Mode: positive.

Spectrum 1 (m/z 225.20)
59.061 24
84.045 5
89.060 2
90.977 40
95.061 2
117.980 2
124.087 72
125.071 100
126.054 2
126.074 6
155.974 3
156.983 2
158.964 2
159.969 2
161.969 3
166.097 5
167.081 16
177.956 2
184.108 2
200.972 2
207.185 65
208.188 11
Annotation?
No annotation. Eluted at 1246 s.

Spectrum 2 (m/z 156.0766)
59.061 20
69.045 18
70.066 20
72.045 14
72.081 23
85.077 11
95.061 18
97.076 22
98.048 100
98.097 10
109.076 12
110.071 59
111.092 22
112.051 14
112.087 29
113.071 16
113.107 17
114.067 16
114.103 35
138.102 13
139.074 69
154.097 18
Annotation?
Fragments with one fitting formula: 114.067 C4H8N3O+, 113.071 C5H9N2O+, 112.087 C5H10N3+, 112.051 C4H6N3O+, 110.071 C5H8N3+, 109.076 C6H9N2+, 97.076 C5H9N2+, 95.061 C5H7N2+, 85.077 C4H9N2+, 72.081 C4H10N+, 72.045 C3H6NO+, 70.066 C4H8N+, 69.045 C3H5N2+. Often a marker: 110.071 (histidine immonium), 70.066 (proline immonium); isomers are possible. Eluted at 1247 s.

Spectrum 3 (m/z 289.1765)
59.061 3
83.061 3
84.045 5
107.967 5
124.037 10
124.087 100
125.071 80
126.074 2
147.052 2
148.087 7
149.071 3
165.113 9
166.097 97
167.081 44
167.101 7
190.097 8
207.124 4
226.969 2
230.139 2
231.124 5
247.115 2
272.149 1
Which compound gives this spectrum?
Fragments with one fitting formula: 165.113 C7H17O4+, 125.071 C6H9N2O+, 124.087 C6H10N3+, 84.045 C4H6NO+. Eluted at 1248 s.

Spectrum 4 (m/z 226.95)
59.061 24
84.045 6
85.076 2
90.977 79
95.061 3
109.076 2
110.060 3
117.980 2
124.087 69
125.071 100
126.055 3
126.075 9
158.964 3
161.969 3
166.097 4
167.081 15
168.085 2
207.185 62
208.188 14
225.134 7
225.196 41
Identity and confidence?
Unknown. Eluted at 1248 s.

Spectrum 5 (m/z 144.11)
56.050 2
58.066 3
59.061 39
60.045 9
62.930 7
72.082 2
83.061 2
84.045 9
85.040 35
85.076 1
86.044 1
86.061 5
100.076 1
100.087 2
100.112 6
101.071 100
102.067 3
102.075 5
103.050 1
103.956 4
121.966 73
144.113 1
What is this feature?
Not annotated. Eluted at 1248 s.

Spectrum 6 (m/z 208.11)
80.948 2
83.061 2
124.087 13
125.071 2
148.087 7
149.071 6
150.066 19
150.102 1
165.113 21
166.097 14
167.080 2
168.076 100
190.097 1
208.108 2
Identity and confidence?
Fragments with one fitting formula: 149.071 C8H9N2O+, 124.087 C6H10N3+. Eluted at 1248 s.

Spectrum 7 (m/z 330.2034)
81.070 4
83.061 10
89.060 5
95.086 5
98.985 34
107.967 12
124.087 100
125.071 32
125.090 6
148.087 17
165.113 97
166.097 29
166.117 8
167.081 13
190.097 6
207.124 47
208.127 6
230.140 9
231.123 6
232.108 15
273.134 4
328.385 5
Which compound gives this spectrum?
Fragments with one fitting formula: 125.071 C6H9N2O+, 124.087 C6H10N3+, 83.061 C4H7N2+. Eluted at 1249 s.

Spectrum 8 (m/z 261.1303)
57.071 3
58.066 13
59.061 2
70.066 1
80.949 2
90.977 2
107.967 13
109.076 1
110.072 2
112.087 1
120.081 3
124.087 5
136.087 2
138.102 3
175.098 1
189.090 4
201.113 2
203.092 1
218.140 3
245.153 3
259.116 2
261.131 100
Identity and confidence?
Fragments with one fitting formula: 124.087 C6H10N3+, 120.081 C8H10N+, 109.076 C6H9N2+, 57.071 C4H9+. Often a marker: 120.081 (phenylalanine immonium); isomers are possible. Eluted at 1249 s.

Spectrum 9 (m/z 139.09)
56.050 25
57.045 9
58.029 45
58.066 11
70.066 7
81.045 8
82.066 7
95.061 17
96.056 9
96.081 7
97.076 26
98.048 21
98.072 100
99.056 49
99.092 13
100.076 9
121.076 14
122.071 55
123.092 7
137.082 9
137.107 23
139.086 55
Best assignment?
Not annotated. Eluted at 1250 s.

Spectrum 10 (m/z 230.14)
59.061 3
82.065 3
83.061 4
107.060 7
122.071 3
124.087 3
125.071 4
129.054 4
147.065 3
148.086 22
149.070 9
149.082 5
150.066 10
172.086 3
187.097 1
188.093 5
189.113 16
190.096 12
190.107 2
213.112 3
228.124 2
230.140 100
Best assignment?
Fragments with one fitting formula: 149.082 C6H13O4+, 107.060 C6H7N2+, 83.061 C4H7N2+, 82.065 C5H8N+, 59.061 C2H7N2+. Eluted at 1250 s.

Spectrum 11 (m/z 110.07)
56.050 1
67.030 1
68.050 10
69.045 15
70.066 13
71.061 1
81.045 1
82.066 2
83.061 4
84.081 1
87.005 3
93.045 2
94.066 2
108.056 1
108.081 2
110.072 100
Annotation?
Fragments with one fitting formula: 108.056 C5H6N3+, 93.045 C5H5N2+, 83.061 C4H7N2+, 82.066 C5H8N+, 69.045 C3H5N2+, 68.050 C4H6N+, 67.030 C3H3N2+. Eluted at 1253 s.

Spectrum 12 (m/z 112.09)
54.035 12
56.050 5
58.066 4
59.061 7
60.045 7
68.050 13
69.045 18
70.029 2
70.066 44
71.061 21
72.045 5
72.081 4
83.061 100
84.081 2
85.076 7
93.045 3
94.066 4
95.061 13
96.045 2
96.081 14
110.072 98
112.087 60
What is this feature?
No confident match or formula. Eluted at 1253 s.

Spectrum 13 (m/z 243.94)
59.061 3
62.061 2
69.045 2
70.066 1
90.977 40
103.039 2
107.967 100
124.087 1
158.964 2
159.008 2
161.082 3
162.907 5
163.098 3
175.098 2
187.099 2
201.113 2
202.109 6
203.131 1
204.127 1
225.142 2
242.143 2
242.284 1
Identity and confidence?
Likely inorganic or metal-containing ion. Eluted at 1254 s.

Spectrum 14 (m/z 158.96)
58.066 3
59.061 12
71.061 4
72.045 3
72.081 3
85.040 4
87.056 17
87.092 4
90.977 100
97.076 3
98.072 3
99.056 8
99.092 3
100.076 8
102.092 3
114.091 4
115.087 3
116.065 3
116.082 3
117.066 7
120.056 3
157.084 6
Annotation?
No annotation. Eluted at 1255 s.

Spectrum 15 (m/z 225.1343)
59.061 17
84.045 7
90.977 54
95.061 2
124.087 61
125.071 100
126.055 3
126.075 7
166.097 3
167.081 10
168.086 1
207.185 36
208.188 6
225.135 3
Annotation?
Fragments with one fitting formula: 125.071 C6H9N2O+, 124.087 C6H10N3+, 84.045 C4H6NO+, 59.061 C2H7N2+. Eluted at 1255 s.

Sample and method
Sample origin: Nostoc punctiforme
Acquired on: Q Exactive
Preparation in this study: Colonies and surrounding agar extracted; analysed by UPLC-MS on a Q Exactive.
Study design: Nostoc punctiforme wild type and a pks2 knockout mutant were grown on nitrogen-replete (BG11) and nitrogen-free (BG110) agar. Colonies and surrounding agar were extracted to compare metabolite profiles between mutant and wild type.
Extract: colony and surrounding agar
Genotype: pks2 knockout
Strain: ATCC 29133 (PCC 73102)
Medium: BG11 agar (with nitrogen)
Project: Nostoc punctiforme ATCC 29133
